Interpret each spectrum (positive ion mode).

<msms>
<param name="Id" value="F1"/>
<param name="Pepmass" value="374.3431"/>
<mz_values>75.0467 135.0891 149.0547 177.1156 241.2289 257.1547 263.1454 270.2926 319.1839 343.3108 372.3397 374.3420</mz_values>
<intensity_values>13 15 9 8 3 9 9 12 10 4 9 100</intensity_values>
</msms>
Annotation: Best ion formula, uncertain: C25H44NO+. This scan alone may not settle the call. tR 499 s.

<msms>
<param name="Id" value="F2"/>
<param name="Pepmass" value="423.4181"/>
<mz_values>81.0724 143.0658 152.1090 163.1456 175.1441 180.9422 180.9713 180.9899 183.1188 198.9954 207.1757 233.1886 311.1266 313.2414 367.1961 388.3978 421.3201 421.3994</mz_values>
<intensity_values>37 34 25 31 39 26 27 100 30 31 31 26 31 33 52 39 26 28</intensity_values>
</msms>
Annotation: Unassigned. tR 541 s.

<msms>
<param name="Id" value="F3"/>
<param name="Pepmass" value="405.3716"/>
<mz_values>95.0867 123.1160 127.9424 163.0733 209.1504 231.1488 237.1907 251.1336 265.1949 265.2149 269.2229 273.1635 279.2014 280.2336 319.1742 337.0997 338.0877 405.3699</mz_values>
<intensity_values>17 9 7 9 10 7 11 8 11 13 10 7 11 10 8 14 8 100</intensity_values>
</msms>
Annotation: Low-mass fragments fit 95.0867 C7H11+. tR 563 s.

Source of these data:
Species: Homo sapiens
MS platform: maXis
Preparation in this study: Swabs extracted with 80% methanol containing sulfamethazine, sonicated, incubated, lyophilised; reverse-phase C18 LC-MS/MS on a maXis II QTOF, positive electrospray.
Sample metadata: treatment: decomposition of donor body outdoors; material: skin swab; extract: 80% methanol; clinical group: deceased; method: reverse phase C18, positive ESI, maXis II
Study: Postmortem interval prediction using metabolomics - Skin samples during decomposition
